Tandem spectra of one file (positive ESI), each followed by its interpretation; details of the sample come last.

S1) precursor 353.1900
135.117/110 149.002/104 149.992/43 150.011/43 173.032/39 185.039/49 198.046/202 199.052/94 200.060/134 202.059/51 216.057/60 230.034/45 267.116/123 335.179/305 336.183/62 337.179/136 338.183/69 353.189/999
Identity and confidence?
Neutral losses: H2O to 335.179. Small ions: 135.117 C10H15+. No formula scored well. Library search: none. Observed at 9.7 min.

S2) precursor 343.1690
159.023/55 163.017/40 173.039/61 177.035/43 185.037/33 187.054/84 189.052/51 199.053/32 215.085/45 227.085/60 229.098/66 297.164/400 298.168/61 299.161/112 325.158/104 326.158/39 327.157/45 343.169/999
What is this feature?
Neutral losses: H2O to 325.158, CH2O2 to 297.164. No formula scored well. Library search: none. Observed at 9.6 min.

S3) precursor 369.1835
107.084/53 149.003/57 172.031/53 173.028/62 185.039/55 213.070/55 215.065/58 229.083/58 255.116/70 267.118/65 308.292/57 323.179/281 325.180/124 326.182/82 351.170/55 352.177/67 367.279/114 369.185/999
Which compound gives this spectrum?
Neutral losses: CH2O2 to 323.179. No formula scored well. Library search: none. Observed at 9.8 min.

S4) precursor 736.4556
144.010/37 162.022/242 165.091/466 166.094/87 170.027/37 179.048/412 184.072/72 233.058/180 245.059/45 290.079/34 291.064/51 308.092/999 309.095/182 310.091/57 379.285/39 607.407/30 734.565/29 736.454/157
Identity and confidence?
Likely formula C39H65N3O8S ([M+H]+, ion C39H66N3O8S+). (p = 0.89). Observed at 9.6 min.
Annotated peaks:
- 162.022: C5H8NO3S+
- 165.091: C10H13O2+
- 184.072: C7H10N3O3+
- 736.454: precursor

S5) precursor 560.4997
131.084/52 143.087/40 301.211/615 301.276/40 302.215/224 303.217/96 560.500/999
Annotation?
Ion formula C34H67NNaO3+; adduct and structure open. This ion alone may not settle the call. Observed at 10.0 min.

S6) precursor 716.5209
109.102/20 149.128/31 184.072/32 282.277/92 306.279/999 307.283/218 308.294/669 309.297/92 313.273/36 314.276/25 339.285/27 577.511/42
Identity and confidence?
Likely formula C39H74NO8P ([M+H]+, ion C39H75NO8P+). Likely class: Glycerophospholipids. (p = 0.96). Observed at 10.0 min.
Annotated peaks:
- 306.279: C20H36NO+
- 308.294: C20H38NO+
Candidates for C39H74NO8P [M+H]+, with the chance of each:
- LNAPE 16:0/N-18:2, CCCCCC=CCC=CCCCCCCCC(=O)NCCOP(=O)(O)OCC(O)COC(=O)CCCCCCCCCCCCCCC (30%)
- CCCCCC=CCC=CCCCCCCCC(=O)NCCOP(=O)(O)OCC(COCCCCCCCCCCCCCC)OC(C)=O (3%)
- CCCCCC=CCC=CCCCCCCCC(=O)OCC(O)COP(=O)(O)OCCNC(=O)CCCCCCCCCCCCCCC (3%)
- none of these (64%)

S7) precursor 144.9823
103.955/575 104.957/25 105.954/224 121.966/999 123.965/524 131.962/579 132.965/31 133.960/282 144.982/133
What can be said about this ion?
Reads as inorganic or metal-containing ion. (p = 0.80). Observed at 9.9 min.

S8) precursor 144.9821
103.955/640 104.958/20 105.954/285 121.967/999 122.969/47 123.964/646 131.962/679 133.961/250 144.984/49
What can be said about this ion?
Reads as inorganic or metal-containing ion. (p = 0.80). Observed at 9.9 min.

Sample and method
Sample origin: Homo sapiens
Mass spectrometer: maXis
Study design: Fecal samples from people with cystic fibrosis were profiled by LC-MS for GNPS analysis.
Clinical group: cystic fibrosis
Material: feces
Title: CF Fecal study
